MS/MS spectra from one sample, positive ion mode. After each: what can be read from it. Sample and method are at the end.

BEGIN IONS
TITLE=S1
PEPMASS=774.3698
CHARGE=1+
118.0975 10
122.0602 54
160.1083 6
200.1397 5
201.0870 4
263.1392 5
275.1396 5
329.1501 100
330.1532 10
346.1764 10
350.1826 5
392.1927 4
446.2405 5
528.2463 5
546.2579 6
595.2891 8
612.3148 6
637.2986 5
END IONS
By mass alone: 160.1083 C6H14N3O2+, 122.0602 C7H8NO+, 118.0975 C4H12N3O+. Formula: undetermined. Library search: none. tR 2.1 min.

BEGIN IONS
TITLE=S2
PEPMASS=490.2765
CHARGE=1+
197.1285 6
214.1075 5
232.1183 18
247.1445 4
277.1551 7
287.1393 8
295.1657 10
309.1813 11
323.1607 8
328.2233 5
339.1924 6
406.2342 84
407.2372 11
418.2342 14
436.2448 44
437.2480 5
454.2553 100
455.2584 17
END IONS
Best ion formula, uncertain: C22H40N3O9+. A better scan would help confirm this. Confidence 0.69. tR 2.2 min.
Peaks:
- 197.1285 = C10H17N2O2+
- 214.1075 = C10H16NO4+
- 232.1183 = C10H18NO5+
- 247.1445 = C14H19N2O2+
- 295.1657 = C15H23N2O4+
- 309.1813 = C16H25N2O4+
- 328.2233 = C16H30N3O4+
- 339.1924 = C17H27N2O5+
- 406.2342 = C21H32N3O5+ loss of CH8O4
- 418.2342 = C22H32N3O5+ loss of H8O4
- 436.2448 = C22H34N3O6+ loss of 3 H2O
- 454.2553 = C22H36N3O7+ loss of 2 H2O

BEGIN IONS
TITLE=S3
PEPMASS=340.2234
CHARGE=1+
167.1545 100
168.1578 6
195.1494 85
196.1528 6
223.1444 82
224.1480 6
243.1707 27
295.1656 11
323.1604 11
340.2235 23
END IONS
Best ion formula, uncertain: C17H30N3O4+. Confidence 0.78. tR 2.2 min.
Peaks:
- 167.1545 = C10H19N2+
- 195.1494 = C11H19N2O+
- 223.1444 = C12H19N2O2+
- 243.1707 = C12H23N2O3+ loss of C5H7NO
- 295.1656 = C15H23N2O4+ loss of C2H7N
- 340.2235 = C17H30N3O4+ (precursor)

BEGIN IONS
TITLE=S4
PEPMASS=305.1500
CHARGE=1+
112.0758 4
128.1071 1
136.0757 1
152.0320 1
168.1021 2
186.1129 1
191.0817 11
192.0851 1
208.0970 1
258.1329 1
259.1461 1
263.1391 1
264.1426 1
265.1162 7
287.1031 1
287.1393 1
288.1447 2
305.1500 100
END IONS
Best ion formula, uncertain: C16H21N2O4+. Confidence 0.84. tR 2.2 min.
Peaks:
- 112.0758 = C6H10NO+
- 128.1071 = C7H14NO+
- 136.0757 = C8H10NO+
- 168.1021 = C9H14NO2+
- 186.1129 = C9H16NO3+
- 191.0817 = C10H11N2O2+
- 208.0970 = C11H14NO3+ loss of C5H7NO
- 263.1391 = C14H19N2O3+ loss of C2H2O
- 287.1393 = C16H19N2O3+ loss of H2O
- 305.1500 = C16H21N2O4+ (precursor)

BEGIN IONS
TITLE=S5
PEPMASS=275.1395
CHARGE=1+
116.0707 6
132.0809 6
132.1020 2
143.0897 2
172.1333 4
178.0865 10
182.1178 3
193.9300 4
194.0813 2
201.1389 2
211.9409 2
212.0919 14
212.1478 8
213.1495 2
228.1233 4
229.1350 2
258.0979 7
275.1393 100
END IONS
Ion C15H19N2O3+, likely [M+H]+ of C15H18N2O3; structure open. tR 2.3 min.

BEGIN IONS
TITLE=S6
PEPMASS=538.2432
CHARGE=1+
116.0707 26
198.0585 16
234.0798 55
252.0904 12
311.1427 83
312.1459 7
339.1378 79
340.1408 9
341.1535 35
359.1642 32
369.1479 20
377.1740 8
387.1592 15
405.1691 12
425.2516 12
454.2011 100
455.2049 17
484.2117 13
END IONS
Mass differences fit 3 H2O to 484.2117. By mass alone: 116.0707 C5H10NO2+. Formula: undetermined. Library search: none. tR 2.3 min.

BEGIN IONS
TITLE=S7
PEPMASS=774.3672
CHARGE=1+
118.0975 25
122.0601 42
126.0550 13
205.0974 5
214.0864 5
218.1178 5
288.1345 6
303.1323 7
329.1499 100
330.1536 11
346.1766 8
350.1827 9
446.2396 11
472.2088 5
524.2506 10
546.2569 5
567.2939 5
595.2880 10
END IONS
By mass alone: 126.0550 C6H8NO2+, 122.0601 C7H8NO+, 118.0975 C4H12N3O+. Formula: undetermined. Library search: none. tR 2.3 min.

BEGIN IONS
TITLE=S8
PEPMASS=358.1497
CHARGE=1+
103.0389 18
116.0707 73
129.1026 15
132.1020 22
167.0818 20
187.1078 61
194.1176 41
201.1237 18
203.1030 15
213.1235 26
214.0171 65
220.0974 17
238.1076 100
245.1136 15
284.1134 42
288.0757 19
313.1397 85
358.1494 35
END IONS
The ion is C16H24NO8+. A better scan would help confirm this. tR 2.3 min.

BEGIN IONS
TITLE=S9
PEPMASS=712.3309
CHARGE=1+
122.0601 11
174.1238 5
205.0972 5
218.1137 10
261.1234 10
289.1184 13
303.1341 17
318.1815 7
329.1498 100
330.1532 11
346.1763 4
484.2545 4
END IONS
By mass alone: 174.1238 C7H16N3O2+, 122.0601 C7H8NO+. Formula: undetermined. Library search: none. tR 2.3 min.

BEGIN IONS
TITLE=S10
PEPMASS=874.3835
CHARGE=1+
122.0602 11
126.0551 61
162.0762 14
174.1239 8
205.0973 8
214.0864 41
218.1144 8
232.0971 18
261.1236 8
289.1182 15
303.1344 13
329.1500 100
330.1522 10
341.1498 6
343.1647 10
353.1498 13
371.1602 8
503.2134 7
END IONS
By mass alone: 174.1239 C7H16N3O2+, 162.0762 C6H12NO4+, 126.0551 C6H8NO2+, 122.0602 C7H8NO+. Formula: undetermined. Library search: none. tR 2.3 min.

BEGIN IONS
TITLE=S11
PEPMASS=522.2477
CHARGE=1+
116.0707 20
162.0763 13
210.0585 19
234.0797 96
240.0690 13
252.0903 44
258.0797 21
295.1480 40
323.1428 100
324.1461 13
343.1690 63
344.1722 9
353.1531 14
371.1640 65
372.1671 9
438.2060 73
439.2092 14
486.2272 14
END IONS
Mass differences fit 2 H2O to 486.2272. By mass alone: 162.0763 C6H12NO4+, 116.0707 C5H10NO2+. Formula: undetermined. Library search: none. tR 2.4 min.

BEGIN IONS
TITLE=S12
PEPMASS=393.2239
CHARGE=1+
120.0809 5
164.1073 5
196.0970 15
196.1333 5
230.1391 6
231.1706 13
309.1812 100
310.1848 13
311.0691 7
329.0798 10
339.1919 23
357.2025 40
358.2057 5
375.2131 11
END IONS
Best ion formula, uncertain: C17H33N2O8+. Confidence 0.67. tR 2.4 min.
Peaks:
- 120.0809 = C8H10N+
- 164.1073 = C10H14NO+
- 196.0970 = C10H14NO3+
- 196.1333 = C11H18NO2+
- 230.1391 = C11H20NO4+
- 231.1706 = C11H23N2O3+
- 309.1812 = C16H25N2O4+ loss of CH8O4
- 339.1919 = C17H27N2O5+ loss of 3 H2O
- 357.2025 = C17H29N2O6+ loss of 2 H2O
- 375.2131 = C17H31N2O7+ loss of H2O

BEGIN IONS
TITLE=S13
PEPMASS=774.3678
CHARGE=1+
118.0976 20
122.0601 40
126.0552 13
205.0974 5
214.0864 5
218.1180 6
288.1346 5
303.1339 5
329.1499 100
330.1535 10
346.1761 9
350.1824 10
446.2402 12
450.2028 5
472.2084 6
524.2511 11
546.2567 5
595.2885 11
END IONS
By mass alone: 126.0552 C6H8NO2+, 122.0601 C7H8NO+, 118.0976 C4H12N3O+. Formula: undetermined. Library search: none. tR 2.4 min.

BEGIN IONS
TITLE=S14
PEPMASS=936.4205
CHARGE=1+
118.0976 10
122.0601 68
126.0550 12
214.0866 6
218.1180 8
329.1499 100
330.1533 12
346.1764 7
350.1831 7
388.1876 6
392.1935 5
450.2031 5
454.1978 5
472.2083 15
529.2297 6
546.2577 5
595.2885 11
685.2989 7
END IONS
By mass alone: 126.0550 C6H8NO2+, 122.0601 C7H8NO+, 118.0976 C4H12N3O+. Formula: undetermined. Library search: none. tR 2.4 min.

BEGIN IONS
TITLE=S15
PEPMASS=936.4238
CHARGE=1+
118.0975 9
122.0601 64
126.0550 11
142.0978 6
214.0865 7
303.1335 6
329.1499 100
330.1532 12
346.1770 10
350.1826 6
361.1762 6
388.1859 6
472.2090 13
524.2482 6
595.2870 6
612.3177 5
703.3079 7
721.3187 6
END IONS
By mass alone: 142.0978 C6H12N3O+, 126.0550 C6H8NO2+, 122.0601 C7H8NO+, 118.0975 C4H12N3O+. Formula: undetermined. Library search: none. tR 2.5 min.

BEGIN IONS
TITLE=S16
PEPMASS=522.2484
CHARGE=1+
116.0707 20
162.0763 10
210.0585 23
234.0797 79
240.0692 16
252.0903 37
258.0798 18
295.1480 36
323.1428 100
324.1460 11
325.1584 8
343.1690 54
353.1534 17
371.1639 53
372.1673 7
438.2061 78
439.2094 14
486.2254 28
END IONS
By mass alone: 162.0763 C6H12NO4+, 116.0707 C5H10NO2+. Formula: undetermined. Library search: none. tR 2.5 min.

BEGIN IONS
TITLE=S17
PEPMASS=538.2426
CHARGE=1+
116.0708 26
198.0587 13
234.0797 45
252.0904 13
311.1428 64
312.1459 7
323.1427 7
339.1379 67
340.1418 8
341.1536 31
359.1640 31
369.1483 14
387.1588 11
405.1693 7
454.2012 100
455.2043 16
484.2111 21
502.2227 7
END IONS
Mass differences fit 3 H2O to 484.2111. By mass alone: 116.0708 C5H10NO2+. Formula: undetermined. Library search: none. tR 2.5 min.

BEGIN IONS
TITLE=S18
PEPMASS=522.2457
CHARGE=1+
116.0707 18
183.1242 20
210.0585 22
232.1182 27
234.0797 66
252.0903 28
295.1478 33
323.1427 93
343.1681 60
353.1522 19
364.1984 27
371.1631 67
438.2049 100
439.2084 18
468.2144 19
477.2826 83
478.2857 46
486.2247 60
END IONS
Mass differences fit 2 H2O to 486.2247, 3 H2O to 468.2144. By mass alone: 116.0707 C5H10NO2+. Formula: undetermined. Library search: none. tR 2.5 min.

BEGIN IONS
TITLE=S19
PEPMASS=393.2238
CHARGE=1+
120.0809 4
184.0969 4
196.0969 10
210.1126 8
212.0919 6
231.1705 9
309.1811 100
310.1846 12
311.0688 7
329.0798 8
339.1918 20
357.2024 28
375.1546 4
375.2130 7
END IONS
Best ion formula, uncertain: C17H33N2O8+. Confidence 0.67. tR 2.5 min.
Peaks:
- 120.0809 = C8H10N+
- 184.0969 = C9H14NO3+
- 196.0969 = C10H14NO3+
- 210.1126 = C11H16NO3+
- 212.0919 = C10H14NO4+
- 231.1705 = C11H23N2O3+
- 309.1811 = C16H25N2O4+ loss of CH8O4
- 339.1918 = C17H27N2O5+ loss of 3 H2O
- 357.2024 = C17H29N2O6+ loss of 2 H2O
- 375.2130 = C17H31N2O7+ loss of H2O

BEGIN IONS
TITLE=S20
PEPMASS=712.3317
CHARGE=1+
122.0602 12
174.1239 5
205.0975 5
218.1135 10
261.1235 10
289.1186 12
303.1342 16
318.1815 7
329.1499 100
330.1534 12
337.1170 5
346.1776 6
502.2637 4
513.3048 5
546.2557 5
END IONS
By mass alone: 174.1239 C7H16N3O2+, 122.0602 C7H8NO+. Formula: undetermined. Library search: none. tR 2.5 min.

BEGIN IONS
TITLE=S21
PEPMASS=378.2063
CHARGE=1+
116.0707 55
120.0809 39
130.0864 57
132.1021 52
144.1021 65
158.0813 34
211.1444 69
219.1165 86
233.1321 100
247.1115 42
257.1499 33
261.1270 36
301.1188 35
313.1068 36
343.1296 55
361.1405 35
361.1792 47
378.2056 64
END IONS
Best ion formula, uncertain: C16H32N3O5S+. Confidence 0.54. tR 2.6 min.
Peaks:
- 116.0707 = C5H10NO2+
- 120.0809 = C8H10N+
- 130.0864 = C6H12NO2+
- 132.1021 = C6H14NO2+
- 144.1021 = C7H14NO2+
- 158.0813 = C7H12NO3+
- 211.1444 = C11H19N2O2+
- 219.1165 = C9H19N2O2S+
- 233.1321 = C10H21N2O2S+
- 247.1115 = C10H19N2O3S+
- 257.1499 = C12H21N2O4+
- 261.1270 = C11H21N2O3S+
- 361.1792 = C16H29N2O5S+ loss of NH3
- 378.2056 = C16H32N3O5S+ (precursor)

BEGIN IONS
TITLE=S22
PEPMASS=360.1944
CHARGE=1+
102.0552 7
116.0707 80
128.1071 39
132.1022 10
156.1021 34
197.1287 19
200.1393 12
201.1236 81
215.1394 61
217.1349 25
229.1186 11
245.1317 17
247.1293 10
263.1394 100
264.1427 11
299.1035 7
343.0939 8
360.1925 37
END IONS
Ion C19H26N3O4+, likely [M+H]+ of C19H25N3O4; structure open. Confidence 0.71. tR 2.6 min.
Peaks:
- 102.0552 = C4H8NO2+
- 116.0707 = C5H10NO2+
- 128.1071 = C7H14NO+
- 132.1022 = C6H14NO2+
- 156.1021 = C8H14NO2+
- 197.1287 = C10H17N2O2+
- 200.1393 = C9H18N3O2+
- 201.1236 = C9H17N2O3+
- 215.1394 = C10H19N2O3+
- 229.1186 = C10H17N2O4+
- 263.1394 = C14H19N2O3+ loss of C5H7NO
- 360.1925 = C19H26N3O4+ (precursor)

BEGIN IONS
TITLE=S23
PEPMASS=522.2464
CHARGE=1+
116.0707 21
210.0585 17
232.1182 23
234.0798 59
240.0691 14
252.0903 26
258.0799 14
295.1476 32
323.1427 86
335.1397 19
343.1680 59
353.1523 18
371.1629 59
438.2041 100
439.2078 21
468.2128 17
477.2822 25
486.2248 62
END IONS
Mass differences fit 2 H2O to 486.2248. By mass alone: 116.0707 C5H10NO2+. Formula: undetermined. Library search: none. tR 2.6 min.

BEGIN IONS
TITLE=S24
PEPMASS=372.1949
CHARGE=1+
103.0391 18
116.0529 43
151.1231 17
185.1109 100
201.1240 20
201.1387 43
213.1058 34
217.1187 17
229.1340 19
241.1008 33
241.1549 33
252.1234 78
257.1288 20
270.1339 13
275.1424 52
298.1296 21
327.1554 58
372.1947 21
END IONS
Ion C17H30N3O4S+, likely [M+H]+ of C17H29N3O4S; structure open. A better scan would help confirm this. Confidence 0.76. tR 2.6 min.
Peaks:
- 103.0391 = C4H7O3+
- 116.0529 = C5H10NS+
- 151.1231 = C9H15N2+
- 185.1109 = C9H17N2S+
- 201.1240 = C9H17N2O3+
- 201.1387 = C13H17N2+
- 213.1058 = C10H17N2OS+
- 217.1187 = C9H17N2O4+
- 229.1340 = C14H17N2O+
- 241.1008 = C11H17N2O2S+
- 241.1549 = C12H21N2O3+
- 252.1234 = C13H18NO4+
- 257.1288 = C15H17N2O2+
- 275.1424 = C12H23N2O3S+ loss of C5H7NO
- 372.1947 = C17H30N3O4S+ (precursor)

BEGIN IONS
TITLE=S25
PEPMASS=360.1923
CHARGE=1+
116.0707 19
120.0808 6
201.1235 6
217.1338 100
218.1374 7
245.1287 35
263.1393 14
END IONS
[M+H]+ of C19H25N3O4; probably Pro-Phe-Pro, O=C(NC(Cc1ccccc1)C(=O)N1CCCC1C(=O)O)C1CCCN1 or a near isomer. Likely class: Polypeptides. Confidence 0.73. tR 2.6 min.
Candidates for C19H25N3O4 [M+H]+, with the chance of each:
- Pro-Phe-Pro, O=C(NC(Cc1ccccc1)C(=O)N1CCCC1C(=O)O)C1CCCN1, p=0.73
- Phe-Pro-Pro, NC(Cc1ccccc1)C(=O)N1CCCC1C(=O)N1CCCC1C(=O)O, p=0.08
- not listed, p=0.19
Peaks:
- 116.0707 = C5H10NO2+
- 120.0808 = C8H10N+
- 201.1235 = C9H17N2O3+
- 217.1338 = C13H17N2O+
- 245.1287 = C14H17N2O2+
- 263.1393 = C14H19N2O3+ loss of C5H7NO

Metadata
Organism: Tumebacillus sp. BK434
Acquired on: Q Exactive
Material: culture supernatant
Strain: Tumebacillus sp. BK434
Method: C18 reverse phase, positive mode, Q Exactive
Medium: R2A
Extract: methanol-water (1:1)
Project: Populus trees 153 microbial isolates
